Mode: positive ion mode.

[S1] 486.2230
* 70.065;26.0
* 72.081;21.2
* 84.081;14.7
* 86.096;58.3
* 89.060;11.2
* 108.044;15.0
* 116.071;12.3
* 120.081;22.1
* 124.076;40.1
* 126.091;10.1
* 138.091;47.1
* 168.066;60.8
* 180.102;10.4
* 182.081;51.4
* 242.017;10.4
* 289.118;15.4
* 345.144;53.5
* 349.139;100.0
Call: Best ion formula, uncertain: C25H32N3O7+. (p = 0.53). Retention time: 2.5 min.
Annotated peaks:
70.065 C4H8N+
72.081 C4H10N+
84.081 C5H10N+
86.096 C5H12N+
108.044 C6H6NO+
116.071 C5H10NO2+
120.081 C8H10N+
124.076 C7H10NO+
126.091 C7H12NO+
138.091 C8H12NO+
168.066 C8H10NO3+
180.102 C10H14NO2+
182.081 C9H12NO3+
242.017 C8H6N2O7+•
289.118 C15H17N2O4+
345.144 C18H21N2O5+
349.139 C17H21N2O6+

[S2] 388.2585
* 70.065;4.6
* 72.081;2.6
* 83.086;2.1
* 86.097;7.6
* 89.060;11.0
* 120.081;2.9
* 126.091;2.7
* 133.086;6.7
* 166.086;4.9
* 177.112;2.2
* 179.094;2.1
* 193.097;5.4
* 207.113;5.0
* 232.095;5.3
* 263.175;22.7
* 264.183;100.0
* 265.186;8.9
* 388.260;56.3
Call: C22H34N3O3+; most likely C22H30N2O3 as [M+NH4]+. No structure assigned. This scan alone may not settle the call. (p = 0.82). Retention time: 2.6 min.
Annotated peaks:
70.065 C4H8N+
86.097 C5H12N+
166.086 C9H12NO2+
193.097 C10H13N2O2+
207.113 C11H15N2O2+
263.175 C15H23N2O2+
264.183 C15H24N2O2+•
388.260 C22H34N3O3+ precursor

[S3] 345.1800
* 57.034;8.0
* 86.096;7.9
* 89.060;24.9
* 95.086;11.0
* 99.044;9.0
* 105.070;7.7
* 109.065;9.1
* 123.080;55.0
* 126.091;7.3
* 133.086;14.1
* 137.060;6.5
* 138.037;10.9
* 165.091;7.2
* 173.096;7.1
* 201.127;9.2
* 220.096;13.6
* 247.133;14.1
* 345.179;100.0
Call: Best ion formula, uncertain: C19H25N2O4+. (p = 0.84). Retention time: 2.7 min.
Annotated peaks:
57.034 C3H5O+
86.096 C5H12N+
95.086 C7H11+
99.044 C5H7O2+
105.070 C8H9+
109.065 C7H9O+
123.080 C8H11O+
126.091 C7H12NO+
137.060 C8H9O2+
165.091 C10H13O2+
173.096 C12H13O+
201.127 C14H17O+
220.096 C12H14NO3+
247.133 C15H19O3+ (loss of C4H6N2O)
345.179 C19H25N2O4+ precursor

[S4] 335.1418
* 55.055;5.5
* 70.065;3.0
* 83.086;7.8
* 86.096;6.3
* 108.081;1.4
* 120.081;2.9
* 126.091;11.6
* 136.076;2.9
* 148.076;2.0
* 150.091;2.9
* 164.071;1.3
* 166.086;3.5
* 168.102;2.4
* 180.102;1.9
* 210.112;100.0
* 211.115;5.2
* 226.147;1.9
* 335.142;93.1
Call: Formula candidates: C17H23N2O3S+, score 0.76. If right, neutral C17H22N2O3S, [M+H]+. Under C17H23N2O3S+: fragments: 210.112 C11H16NO3+, 126.091 C7H12NO+, 86.096 C5H12N+, 83.086 C6H11+, 55.055 C4H7+. Retention time: 2.5 min.

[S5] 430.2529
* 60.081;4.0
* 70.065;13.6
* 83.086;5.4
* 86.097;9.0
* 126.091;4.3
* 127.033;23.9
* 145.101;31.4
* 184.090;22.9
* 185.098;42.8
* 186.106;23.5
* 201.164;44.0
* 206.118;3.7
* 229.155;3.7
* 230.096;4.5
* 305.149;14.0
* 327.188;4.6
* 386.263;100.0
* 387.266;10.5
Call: Neutral losses: CO2 to 386.263. Small ions: 145.101 C11H13+, 86.097 C5H12N+, 83.086 C6H11+, 70.065 C4H8N+. Retention time: 2.6 min.

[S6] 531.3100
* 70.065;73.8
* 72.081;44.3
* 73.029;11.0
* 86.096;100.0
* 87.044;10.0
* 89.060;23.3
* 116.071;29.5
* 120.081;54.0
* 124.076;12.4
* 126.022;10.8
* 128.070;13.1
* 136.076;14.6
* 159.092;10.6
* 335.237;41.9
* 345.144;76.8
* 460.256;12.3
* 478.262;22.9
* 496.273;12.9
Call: C26H47N2O7S+; most likely C26H43NO7S as [M+NH4]+. No structure assigned. Likely class: Steroids and steroid derivatives. This scan alone may not settle the call. (p = 0.84). Retention time: 2.7 min.
Annotated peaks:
70.065 C4H8N+
72.081 C4H10N+
73.029 C3H5O2+
86.096 C5H12N+
87.044 C4H7O2+
116.071 C5H10NO2+
120.081 C8H10N+
124.076 C7H10NO+
126.022 C2H8NO3S+
128.070 C6H10NO2+
136.076 C8H10NO+
159.092 C10H11N2+
478.262 C26H40NO5S+ (loss of 2 H2O + NH3)
496.273 C26H42NO6S+ (loss of H2O + NH3)
Chance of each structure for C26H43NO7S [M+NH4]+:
7-oxo-taurodeoxycholate, CC(CCC(=O)NCCS(=O)(=O)O)C1CCC2C3C(=O)CC4CC(O)CCC4(C)C3CC(O)C12C (30%)
other (70%)

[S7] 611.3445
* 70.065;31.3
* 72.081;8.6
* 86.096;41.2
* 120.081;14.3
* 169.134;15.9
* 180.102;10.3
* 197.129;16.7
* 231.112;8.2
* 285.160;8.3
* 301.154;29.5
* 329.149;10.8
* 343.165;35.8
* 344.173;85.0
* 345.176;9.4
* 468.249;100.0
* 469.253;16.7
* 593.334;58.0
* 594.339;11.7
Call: Best ion formula, uncertain: C33H47N4O7+. (p = 0.56). Retention time: 2.6 min.
Annotated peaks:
70.065 C4H8N+
72.081 C4H10N+
86.096 C5H12N+
120.081 C8H10N+
169.134 C9H17N2O+
180.102 C10H14NO2+
197.129 C10H17N2O2+
231.112 C13H15N2O2+
285.160 C17H21N2O2+
301.154 C17H21N2O3+
329.149 C18H21N2O4+
343.165 C19H23N2O4+
344.173 C19H24N2O4+•
468.249 C26H34N3O5+
593.334 C33H45N4O6+ (loss of H2O)

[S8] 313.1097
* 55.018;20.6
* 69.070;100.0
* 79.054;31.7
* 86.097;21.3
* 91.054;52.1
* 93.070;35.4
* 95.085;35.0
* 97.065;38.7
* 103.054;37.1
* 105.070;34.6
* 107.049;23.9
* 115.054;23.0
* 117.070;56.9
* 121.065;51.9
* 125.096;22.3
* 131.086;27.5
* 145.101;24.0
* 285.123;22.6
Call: Small ions: 145.101 C11H13+, 131.086 C10H11+, 125.096 C8H13O+, 121.065 C8H9O+, 117.070 C9H9+, 115.054 C9H7+, 105.070 C8H9+, 103.054 C8H7+, 97.065 C6H9O+, 95.085 C7H11+, 93.070 C7H9+, 91.054 C7H7+, 86.097 C5H12N+, 79.054 C6H7+, 69.070 C5H9+, 55.018 C3H3O+. Often a marker: 91.054 (benzyl or tropylium), 86.097 (leucine or isoleucine immonium); isomers are possible. Retention time: 2.6 min.

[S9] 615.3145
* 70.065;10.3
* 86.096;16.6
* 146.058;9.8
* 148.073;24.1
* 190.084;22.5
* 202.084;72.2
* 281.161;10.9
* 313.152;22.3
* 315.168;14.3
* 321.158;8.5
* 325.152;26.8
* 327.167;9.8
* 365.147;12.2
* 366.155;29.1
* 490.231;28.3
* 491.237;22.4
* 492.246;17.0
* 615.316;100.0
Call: [M+Na]+ of C33H44N4O6; best candidate, uncertain: Urobilinogen, CCC1=C(C)C(Cc2[nH]c(Cc3[nH]c(CC4NC(=O)C(C)=C4CC)c(C)c3CCC(=O)O)c(CCC(=O)O)c2C)NC1=O. Likely class: Tetrapyrroles and derivatives. (p = 0.63). Retention time: 2.7 min.
Annotated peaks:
70.065 C4H8N+
86.096 C5H12N+
146.058 C7H9NNaO+
148.073 C7H11NNaO+
190.084 C9H13NNaO2+
202.084 C10H13NNaO2+
315.168 C16H24N2NaO3+
321.158 C18H22N2NaO2+
325.152 C17H22N2NaO3+
491.237 C26H34N3NaO5+•
492.246 C26H35N3NaO5+
615.316 C33H44N4NaO6+ precursor
Chance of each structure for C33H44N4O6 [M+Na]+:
Urobilinogen, CCC1=C(C)C(Cc2[nH]c(Cc3[nH]c(CC4NC(=O)C(C)=C4CC)c(C)c3CCC(=O)O)c(CCC(=O)O)c2C)NC1=O (63%)
CCC1=C(C)C(Cc2[nH]c(Cc3[nH]c(CC4NC(=O)C(CC)=C4C)c(C)c3CCC(=O)O)c(CCC(=O)O)c2C)NC1=O (4%)
other (33%)

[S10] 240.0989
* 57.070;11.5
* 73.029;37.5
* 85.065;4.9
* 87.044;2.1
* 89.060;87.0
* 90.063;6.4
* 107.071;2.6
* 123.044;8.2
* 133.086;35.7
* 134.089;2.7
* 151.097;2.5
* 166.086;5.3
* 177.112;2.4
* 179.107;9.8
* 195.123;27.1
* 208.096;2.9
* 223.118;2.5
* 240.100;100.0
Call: Small ions: 133.086 C6H13O3+, 89.060 C4H9O2+, 85.065 C5H9O+, 73.029 C3H5O2+, 57.070 C4H9+. Often a marker: 133.086 (polyethylene glycol unit), 89.060 (polyethylene glycol unit); isomers are possible. Formula candidates: C8H19NO5P+, score 0.49. Retention time: 2.6 min.

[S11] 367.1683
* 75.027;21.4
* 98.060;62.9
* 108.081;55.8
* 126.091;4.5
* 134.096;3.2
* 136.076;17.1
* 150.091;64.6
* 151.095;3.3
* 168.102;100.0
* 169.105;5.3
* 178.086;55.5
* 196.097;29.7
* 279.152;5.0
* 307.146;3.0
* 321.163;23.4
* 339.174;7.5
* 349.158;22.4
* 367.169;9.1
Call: Best ion formula, uncertain: C18H27N2O4S+. (p = 0.60). Retention time: 2.6 min.
Annotated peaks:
75.027 C3H7S+
98.060 C5H8NO+
108.081 C7H10N+
126.091 C7H12NO+
136.076 C8H10NO+
150.091 C9H12NO+
168.102 C9H14NO2+
178.086 C10H12NO2+
196.097 C10H14NO3+
279.152 C15H23N2OS+ (loss of C3H4O3)
321.163 C17H25N2O2S+ (loss of CH2O2)
339.174 C17H27N2O3S+ (loss of CO)
349.158 C18H25N2O3S+ (loss of H2O)
367.169 C18H27N2O4S+ precursor

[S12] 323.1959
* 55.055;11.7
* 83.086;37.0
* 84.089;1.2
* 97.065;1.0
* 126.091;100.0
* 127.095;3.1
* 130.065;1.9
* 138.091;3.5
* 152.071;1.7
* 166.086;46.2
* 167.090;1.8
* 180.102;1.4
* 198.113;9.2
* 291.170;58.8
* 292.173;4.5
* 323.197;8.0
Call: C17H27N2O4+; most likely C17H26N2O4 as [M+H]+. No structure assigned. (p = 0.74). Retention time: 2.7 min.
Annotated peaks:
55.055 C4H7+
83.086 C6H11+
126.091 C7H12NO+
166.086 C9H12NO2+
198.113 C10H16NO3+
291.170 C16H23N2O3+ (loss of CH4O)
323.197 C17H27N2O4+ precursor

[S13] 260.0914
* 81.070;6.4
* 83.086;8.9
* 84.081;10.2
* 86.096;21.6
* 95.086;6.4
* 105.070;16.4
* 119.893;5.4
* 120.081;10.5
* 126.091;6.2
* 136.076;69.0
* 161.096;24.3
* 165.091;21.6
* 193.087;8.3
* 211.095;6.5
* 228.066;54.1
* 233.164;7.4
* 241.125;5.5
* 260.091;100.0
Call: Best ion formula, uncertain: C14H14NO4+. (p = 0.79). Retention time: 2.6 min.
Annotated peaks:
81.070 C6H9+
105.070 C8H9+
120.081 C8H10N+
136.076 C8H10NO+
161.096 C11H13O+ (loss of C3HNO3)
193.087 C11H13O3+ (loss of C3HNO)
228.066 C13H10NO3+ (loss of CH4O)
260.091 C14H14NO4+ precursor

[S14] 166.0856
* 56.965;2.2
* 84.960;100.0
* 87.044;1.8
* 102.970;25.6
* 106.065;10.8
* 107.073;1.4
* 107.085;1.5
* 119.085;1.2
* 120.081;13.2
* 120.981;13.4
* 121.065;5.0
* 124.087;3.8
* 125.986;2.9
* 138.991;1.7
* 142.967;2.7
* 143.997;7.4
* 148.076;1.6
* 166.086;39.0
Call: The ion is C9H12NO2+. Some main peaks are unassigned, so the spectrum may be mixed. Retention time: 2.5 min.

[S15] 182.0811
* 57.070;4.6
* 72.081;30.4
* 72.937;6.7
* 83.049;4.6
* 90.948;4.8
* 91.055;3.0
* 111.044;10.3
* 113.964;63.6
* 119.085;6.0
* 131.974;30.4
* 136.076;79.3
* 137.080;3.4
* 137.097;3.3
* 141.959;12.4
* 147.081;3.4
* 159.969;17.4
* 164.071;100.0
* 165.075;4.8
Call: C9H12NO3+; most likely C9H11NO3 as [M+H]+. No structure assigned. (p = 0.88). Retention time: 2.5 min.
Annotated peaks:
57.070 C4H9+
83.049 C5H7O+ (loss of C4H5NO2)
111.044 C6H7O2+ (loss of C3H5NO)
136.076 C8H10NO+ (loss of CH2O2)
164.071 C9H10NO2+ (loss of H2O)

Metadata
Source given for the study: environmental samples
MS platform: Q Exactive
Preparation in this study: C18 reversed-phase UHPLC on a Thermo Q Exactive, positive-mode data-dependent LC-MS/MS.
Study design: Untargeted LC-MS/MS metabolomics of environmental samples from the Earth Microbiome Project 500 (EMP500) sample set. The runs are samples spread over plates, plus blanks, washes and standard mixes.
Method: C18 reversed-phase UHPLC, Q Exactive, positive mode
Study: EMP 500 Metabolomics
Tags: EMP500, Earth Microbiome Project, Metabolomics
